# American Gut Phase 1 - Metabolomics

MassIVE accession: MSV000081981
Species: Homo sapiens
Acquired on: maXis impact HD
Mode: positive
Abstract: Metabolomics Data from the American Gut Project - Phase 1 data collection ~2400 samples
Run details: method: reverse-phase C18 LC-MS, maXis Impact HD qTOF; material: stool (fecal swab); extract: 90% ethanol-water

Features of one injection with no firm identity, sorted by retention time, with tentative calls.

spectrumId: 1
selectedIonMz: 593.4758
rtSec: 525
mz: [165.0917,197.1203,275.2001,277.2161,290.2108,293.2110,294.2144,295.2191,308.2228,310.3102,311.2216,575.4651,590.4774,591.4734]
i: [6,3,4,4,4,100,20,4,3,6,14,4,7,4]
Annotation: Ion formula probably C36H65O6+. (p = 0.59).
Annotated peaks: 165.0917 C10H13O2+; 275.2001 C18H27O2+; 293.2110 C18H29O3+; 311.2216 C18H31O4+

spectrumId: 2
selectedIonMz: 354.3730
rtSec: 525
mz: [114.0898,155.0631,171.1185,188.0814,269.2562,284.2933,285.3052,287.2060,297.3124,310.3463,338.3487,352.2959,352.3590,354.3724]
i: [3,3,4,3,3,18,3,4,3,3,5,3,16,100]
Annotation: Ion formula probably C23H48NO+.

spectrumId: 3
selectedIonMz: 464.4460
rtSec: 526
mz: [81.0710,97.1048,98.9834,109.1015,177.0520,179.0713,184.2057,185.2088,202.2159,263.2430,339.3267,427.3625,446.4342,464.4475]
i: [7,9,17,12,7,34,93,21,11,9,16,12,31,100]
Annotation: Ion formula probably C30H58NO2+. (p = 0.81).
Annotated peaks: 109.1015 C8H13+; 184.2057 C12H26N+; 202.2159 C12H28NO+; 446.4342 C30H56NO+ (loss of H2O); 464.4475 precursor

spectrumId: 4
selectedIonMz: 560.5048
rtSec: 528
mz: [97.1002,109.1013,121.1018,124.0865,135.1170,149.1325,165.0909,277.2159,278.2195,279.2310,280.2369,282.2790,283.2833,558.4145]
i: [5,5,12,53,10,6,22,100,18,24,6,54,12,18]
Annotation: Tentatively the lipid Cer 36:4;O2 (C36H65NO3, [M+H]+). A better scan would help confirm this. (p = 0.54).
Annotated peaks: 97.1002 C7H13+; 109.1013 C8H13+; 121.1018 C9H13+; 135.1170 C10H15+; 149.1325 C11H17+; 165.0909 C10H13O2+; 277.2159 C18H29O2+; 279.2310 C18H31O2+; 282.2790 C18H36NO+

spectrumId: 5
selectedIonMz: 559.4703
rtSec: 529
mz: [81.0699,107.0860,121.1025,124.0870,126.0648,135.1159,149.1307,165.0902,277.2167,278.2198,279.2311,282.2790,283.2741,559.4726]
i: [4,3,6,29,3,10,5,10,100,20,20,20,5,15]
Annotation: Ion formula probably C36H63O4+. A better scan would help confirm this. (p = 0.81).
Annotated peaks: 135.1159 C10H15+; 165.0902 C10H13O2+; 277.2167 C18H29O2+; 279.2311 C18H31O2+; 559.4726 precursor

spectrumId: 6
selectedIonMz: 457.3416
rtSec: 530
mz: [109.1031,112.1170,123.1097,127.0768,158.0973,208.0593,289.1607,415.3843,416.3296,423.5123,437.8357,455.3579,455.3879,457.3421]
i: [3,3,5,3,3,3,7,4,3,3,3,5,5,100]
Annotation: Ion formula probably C24H51NaO4P+. A better scan would help confirm this.

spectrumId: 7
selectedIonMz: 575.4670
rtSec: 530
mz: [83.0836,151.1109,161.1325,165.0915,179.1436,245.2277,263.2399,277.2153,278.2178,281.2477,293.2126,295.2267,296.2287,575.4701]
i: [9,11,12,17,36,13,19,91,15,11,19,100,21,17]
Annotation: Ion formula probably C36H63O5+. A better scan would help confirm this. (p = 0.72).
Annotated peaks: 151.1109 C10H15O+; 161.1325 C12H17+; 165.0915 C10H13O2+; 179.1436 C12H19O+; 277.2153 C18H29O2+; 281.2477 C18H33O2+; 295.2267 C18H31O3+; 575.4701 precursor

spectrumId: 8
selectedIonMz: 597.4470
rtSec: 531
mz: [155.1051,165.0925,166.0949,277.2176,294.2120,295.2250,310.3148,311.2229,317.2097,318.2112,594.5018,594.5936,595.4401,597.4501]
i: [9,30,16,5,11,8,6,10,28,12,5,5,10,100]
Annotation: Ion formula probably C36H62NaO5+. This ion alone may not settle the call.
